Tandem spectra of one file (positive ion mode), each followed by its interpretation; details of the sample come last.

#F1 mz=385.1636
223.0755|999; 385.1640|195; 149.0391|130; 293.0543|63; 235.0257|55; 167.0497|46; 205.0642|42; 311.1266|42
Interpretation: Candidate ion formulas, none certain: C22H25O6+ (63% of fragment height). Under C22H25O6+: assigned ions: 311.1266 C19H19O4+, 223.0755 C15H11O2+, 205.0642 C15H9O+, 167.0497 C12H7O+. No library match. Retention time: 1.7 min.

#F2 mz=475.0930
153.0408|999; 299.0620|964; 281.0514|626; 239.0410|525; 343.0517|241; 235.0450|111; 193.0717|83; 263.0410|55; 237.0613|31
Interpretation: Losses from the precursor: C5H8O4 to 343.0517, C6H8O6 to 299.0620. No formula scored well. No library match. Retention time: 2.1 min.

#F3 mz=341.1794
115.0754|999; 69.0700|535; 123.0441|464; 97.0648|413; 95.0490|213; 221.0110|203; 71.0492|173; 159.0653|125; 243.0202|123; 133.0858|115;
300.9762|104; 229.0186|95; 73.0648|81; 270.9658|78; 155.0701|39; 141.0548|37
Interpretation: Fragments with one fitting formula: 159.0653 C7H11O4+, 133.0858 C6H13O3+, 123.0441 C7H7O2+, 115.0754 C6H11O2+, 97.0648 C6H9O+, 95.0490 C6H7O+, 73.0648 C4H9O+, 71.0492 C4H7O+, 69.0700 C5H9+. No formula scored well. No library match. Retention time: 1.6 min.

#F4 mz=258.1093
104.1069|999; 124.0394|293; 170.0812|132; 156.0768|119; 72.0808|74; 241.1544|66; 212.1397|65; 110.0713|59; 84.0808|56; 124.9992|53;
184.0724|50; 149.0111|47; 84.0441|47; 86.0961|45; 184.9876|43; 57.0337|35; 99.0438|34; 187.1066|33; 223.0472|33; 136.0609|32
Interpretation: Ion formula probably C8H21NO6P+. Likely class: Glycerophospholipids. (p = 0.88). Retention time: 0.7 min.
Assigned peaks: 184.0724 C5H15NO4P+ loss of C3H6O2 | 170.0812 C8H12NO3+ loss of H9O3P | 124.9992 C2H6O4P+ | 124.0394 C6H6NO2+ | 104.1069 C5H14NO+ | 86.0961 C5H12N+ | 84.0808 C5H10N+ | 84.0441 C4H6NO+ | 72.0808 C4H10N+

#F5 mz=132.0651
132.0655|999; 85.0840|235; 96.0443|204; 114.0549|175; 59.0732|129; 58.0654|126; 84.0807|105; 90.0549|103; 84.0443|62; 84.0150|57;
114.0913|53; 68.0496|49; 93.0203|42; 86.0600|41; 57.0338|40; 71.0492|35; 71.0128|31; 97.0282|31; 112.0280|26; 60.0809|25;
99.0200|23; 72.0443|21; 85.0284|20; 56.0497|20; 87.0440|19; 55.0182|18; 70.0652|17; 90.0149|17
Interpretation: Likely formula C5H9NO3 ([M+H]+, ion C5H10NO3+). (p = 0.70). Retention time: 0.7 min.
Assigned peaks: 132.0655 C5H10NO3+ (precursor) | 114.0549 C5H8NO2+ loss of H2O | 97.0282 C5H5O2+ loss of H2O + NH3 | 96.0443 C5H6NO+ loss of 2 H2O | 90.0549 C3H8NO2+ loss of C2H2O | 87.0440 C4H7O2+ loss of CH3NO | 86.0600 C4H8NO+ loss of CH2O2 | 85.0284 C4H5O2+ loss of CH5NO | 84.0443 C4H6NO+ loss of CH4O2 | 72.0443 C3H6NO+ loss of C2H4O2 | 71.0492 C4H7O+ loss of CH3NO2 | 71.0128 C3H3O2+ loss of C2H7NO | 70.0652 C4H8N+ loss of CH2O3 | 68.0496 C4H6N+ loss of CH2O2 + H2O | 60.0809 C3H10N+ loss of C2O3 | 58.0654 C3H8N+ loss of C2H2O3 | 57.0338 C3H5O+ loss of C2H5NO2 | 56.0497 C3H6N+ loss of C2H4O3 | 55.0182 C3H3O+ loss of C2H7NO2
Chance of each structure for C5H9NO3 [M+H]+: 2,3,4,5-tetrahydropyridine-3,4,5-triol, OC1C=NCC(O)C1O (7%) | 4-hydroxy-5-(hydroxymethyl)pyrrolidin-2-one, O=C1CC(O)C(CO)N1 (7%) | 2-(hydroxymethyl)-3,4-dihydro-2H-pyrrole-3,4-diol, OCC1N=CC(O)C1O (5%) | 5-aminolevulinic acid, NCC(=O)CCC(=O)O (3%) | not listed (78%)

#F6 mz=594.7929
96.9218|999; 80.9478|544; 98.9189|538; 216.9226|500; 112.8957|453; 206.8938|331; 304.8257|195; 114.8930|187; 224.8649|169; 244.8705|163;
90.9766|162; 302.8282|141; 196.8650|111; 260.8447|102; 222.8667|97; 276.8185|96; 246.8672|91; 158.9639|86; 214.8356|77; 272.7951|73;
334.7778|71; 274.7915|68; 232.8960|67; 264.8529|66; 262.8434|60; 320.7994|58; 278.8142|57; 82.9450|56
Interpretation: Likely inorganic or metal-containing ion. (p = 0.80). Retention time: 0.6 min.

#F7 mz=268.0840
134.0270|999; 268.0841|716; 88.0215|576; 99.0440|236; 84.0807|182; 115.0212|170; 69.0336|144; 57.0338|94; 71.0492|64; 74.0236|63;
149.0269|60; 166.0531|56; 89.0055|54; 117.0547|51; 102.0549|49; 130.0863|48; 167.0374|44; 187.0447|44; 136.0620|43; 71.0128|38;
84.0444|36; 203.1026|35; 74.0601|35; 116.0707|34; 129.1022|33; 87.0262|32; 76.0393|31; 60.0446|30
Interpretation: Ion formula probably C9H18NO6S+. (p = 0.69). Retention time: 0.7 min.
Assigned peaks: 268.0841 C9H18NO6S+ (precursor) | 167.0374 C5H11O4S+ | 166.0531 C5H12NO3S+ | 149.0269 C5H9O3S+ | 134.0270 C4H8NO2S+ | 130.0863 C6H12NO2+ | 117.0547 C5H9O3+ | 115.0212 C5H7OS+ | 102.0549 C4H8NO2+ | 99.0440 C5H7O2+ | 89.0055 C3H5OS+ | 88.0215 C3H6NS+ | 84.0807 C5H10N+ | 74.0236 C2H4NO2+ | 71.0492 C4H7O+ | 69.0336 C4H5O+ | 57.0338 C3H5O+
Chance of each structure for C9H17NO6S [M+H]+: S-Ribosyl-homocysteine, NC(CCSCC1OC(O)C(O)C1O)C(=O)O (21%) | NC(CCSCC(O)C(O)C(=O)CO)C(=O)O (7%) | not listed (72%)

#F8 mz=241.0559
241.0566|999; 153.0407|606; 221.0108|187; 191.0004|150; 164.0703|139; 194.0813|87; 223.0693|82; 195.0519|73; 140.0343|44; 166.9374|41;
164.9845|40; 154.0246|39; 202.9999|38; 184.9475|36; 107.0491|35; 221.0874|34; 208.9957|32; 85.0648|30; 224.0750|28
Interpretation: Losses from the precursor: CH2O2 to 195.0519. Fragments with one fitting formula: 140.0343 C6H6NO3+. No formula scored well. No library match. Retention time: 1.6 min.

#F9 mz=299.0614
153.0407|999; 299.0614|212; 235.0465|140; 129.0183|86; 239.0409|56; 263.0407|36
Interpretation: Likely formula C10H10N4O7 ([M+H]+, ion C10H11N4O7+). (p = 0.76). Retention time: 1.0 min.
Assigned peaks: 299.0614 C10H11N4O7+ (precursor) | 239.0409 C8H7N4O5+ loss of C2H4O2 | 235.0465 C9H7N4O4+ loss of CH2O2 + H2O | 153.0407 C5H5N4O2+ | 129.0183 C5H5O4+

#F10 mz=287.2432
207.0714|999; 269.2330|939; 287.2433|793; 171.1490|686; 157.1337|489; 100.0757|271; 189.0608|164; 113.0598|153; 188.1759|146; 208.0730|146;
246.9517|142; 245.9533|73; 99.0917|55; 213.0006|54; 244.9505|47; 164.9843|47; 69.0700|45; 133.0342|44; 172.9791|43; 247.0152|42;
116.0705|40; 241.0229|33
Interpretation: The ion is C14H31N4O2+. Likely class: Carboximidic acids and derivatives. This scan alone may not settle the call. (p = 0.97). Retention time: 0.9 min.
Assigned peaks: 287.2433 C14H31N4O2+ (precursor) | 269.2330 C14H29N4O+ loss of H2O | 188.1759 C9H22N3O+ loss of C5H9NO | 171.1490 C9H19N2O+ | 157.1337 C8H17N2O+ | 116.0705 C5H10NO2+ | 113.0598 C6H9O2+ | 100.0757 C5H10NO+ | 99.0917 C5H11N2+ | 69.0700 C5H9+

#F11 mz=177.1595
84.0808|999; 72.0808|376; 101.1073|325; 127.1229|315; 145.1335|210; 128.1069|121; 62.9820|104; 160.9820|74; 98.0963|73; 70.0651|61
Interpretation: Likely formula C8H20N2O2 ([M+H]+, ion C8H21N2O2+). Likely class: Organonitrogen compounds. (p = 0.84). Retention time: 0.6 min.
Assigned peaks: 145.1335 C7H17N2O+ loss of CH4O | 128.1069 C7H14NO+ loss of CH7NO | 127.1229 C7H15N2+ loss of CH6O2 | 101.1073 C5H13N2+ loss of C3H8O2 | 98.0963 C6H12N+ loss of C2H9NO2 | 84.0808 C5H10N+ loss of C3H11NO2 | 72.0808 C4H10N+ | 70.0651 C4H8N+
Chance of each structure for C8H20N2O2 [M+H]+: N'-(2,2-dimethoxyethyl)butane-1,4-diamine, COC(CNCCCCN)OC (23%) | not listed (77%)

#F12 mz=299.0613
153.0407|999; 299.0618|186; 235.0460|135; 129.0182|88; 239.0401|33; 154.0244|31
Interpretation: Likely formula C10H10N4O7 ([M+H]+, ion C10H11N4O7+). (p = 0.77). Retention time: 1.5 min.
Assigned peaks: 299.0618 C10H11N4O7+ (precursor) | 235.0460 C9H7N4O4+ loss of CH2O2 + H2O | 153.0407 C5H5N4O2+ | 129.0182 C5H5O4+

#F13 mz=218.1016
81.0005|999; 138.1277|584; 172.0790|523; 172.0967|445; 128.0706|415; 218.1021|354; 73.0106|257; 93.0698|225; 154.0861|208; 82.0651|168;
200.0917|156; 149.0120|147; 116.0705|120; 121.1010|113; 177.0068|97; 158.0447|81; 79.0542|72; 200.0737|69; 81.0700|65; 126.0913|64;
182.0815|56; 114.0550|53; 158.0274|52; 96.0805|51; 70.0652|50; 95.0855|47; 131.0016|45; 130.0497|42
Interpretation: Likely formula C9H15NO5 ([M+H]+, ion C9H16NO5+). Retention time: 1.0 min.

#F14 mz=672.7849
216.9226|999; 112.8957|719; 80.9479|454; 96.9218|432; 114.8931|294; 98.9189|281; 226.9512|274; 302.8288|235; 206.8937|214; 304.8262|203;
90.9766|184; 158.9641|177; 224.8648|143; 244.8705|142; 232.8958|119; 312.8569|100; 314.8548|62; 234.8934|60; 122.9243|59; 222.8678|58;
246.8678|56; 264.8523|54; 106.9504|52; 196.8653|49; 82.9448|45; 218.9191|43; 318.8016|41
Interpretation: Likely inorganic or metal-containing ion. (p = 0.65). Retention time: 0.6 min.

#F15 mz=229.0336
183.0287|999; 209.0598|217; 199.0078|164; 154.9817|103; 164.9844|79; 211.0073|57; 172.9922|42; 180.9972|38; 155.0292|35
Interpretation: Losses from the precursor: CH2O2 to 183.0287. Candidate ion formulas, none certain: C9H9O7+ (27% of fragment height). Top candidate: [M+H]+ of C9H8O7. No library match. Retention time: 1.7 min.

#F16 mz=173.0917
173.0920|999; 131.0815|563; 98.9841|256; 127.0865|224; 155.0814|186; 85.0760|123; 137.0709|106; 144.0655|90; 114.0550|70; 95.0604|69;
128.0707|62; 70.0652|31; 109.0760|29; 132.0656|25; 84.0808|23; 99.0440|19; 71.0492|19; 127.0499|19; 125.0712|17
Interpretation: Likely formula C7H12N2O3 ([M+H]+, ion C7H13N2O3+). Likely class: Carboxylic acids and derivatives. (p = 0.83). Retention time: 0.7 min.
Assigned peaks: 173.0920 C7H13N2O3+ (precursor) | 155.0814 C7H11N2O2+ loss of H2O | 144.0655 C6H10NO3+ loss of CH3N | 137.0709 C7H9N2O+ loss of 2 H2O | 132.0656 C5H10NO3+ loss of C2H3N | 131.0815 C5H11N2O2+ loss of C2H2O | 128.0707 C6H10NO2+ loss of CH3NO | 127.0865 C6H11N2O+ loss of CH2O2 | 114.0550 C5H8NO2+ loss of C2H5NO | 109.0760 C6H9N2+ loss of CH2O2 + H2O | 95.0604 C5H7N2+ loss of C2H6O3 | 85.0760 C4H9N2+ loss of C3H4O3 | 84.0808 C5H10N+ loss of C2H3NO3 | 70.0652 C4H8N+

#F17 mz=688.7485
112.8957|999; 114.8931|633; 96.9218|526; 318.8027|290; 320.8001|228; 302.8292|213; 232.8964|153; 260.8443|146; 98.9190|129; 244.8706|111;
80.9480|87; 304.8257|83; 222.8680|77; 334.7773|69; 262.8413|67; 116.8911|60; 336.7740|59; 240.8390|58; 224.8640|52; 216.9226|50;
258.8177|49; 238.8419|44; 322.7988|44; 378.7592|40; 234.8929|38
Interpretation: Likely inorganic or metal-containing ion. (p = 0.65). Retention time: 0.6 min.

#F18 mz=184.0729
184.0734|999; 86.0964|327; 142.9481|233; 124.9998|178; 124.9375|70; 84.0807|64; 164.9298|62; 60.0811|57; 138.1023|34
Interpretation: C5H15NO4P, seen as [M]+; assigned to Phosphocholine, C[N+](C)(C)CCOP(=O)([O-])O. This scan alone may not settle the call. (p = 0.91). Retention time: 0.6 min.
Assigned peaks: 184.0734 C5H15NO4P+ (precursor) | 124.9998 C2H6O4P+ loss of C3H9N | 86.0964 C5H12N+ loss of H3PO4 | 84.0807 C5H10N+ loss of H5O4P | 60.0811 C3H10N+ protonated trimethylamine
Chance of each structure for C5H14NO4P [M]+: Phosphocholine, C[N+](C)(C)CCOP(=O)([O-])O (91%) | not listed (9%)

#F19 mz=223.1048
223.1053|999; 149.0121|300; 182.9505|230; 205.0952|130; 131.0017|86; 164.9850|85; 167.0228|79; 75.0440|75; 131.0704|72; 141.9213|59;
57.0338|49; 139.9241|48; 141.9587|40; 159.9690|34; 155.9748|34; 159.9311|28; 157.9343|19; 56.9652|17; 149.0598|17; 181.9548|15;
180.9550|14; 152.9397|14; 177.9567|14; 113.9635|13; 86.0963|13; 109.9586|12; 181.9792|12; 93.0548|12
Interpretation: Losses from the precursor: H2O to 205.0952. Fragments with one fitting formula: 131.0704 C6H11O3+, 75.0440 C3H7O2+, 57.0338 C3H5O+. No formula scored well. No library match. Retention time: 2.0 min.

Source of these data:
Organism: Mandrillus sphinx
Instrument: Q Exactive
Preparation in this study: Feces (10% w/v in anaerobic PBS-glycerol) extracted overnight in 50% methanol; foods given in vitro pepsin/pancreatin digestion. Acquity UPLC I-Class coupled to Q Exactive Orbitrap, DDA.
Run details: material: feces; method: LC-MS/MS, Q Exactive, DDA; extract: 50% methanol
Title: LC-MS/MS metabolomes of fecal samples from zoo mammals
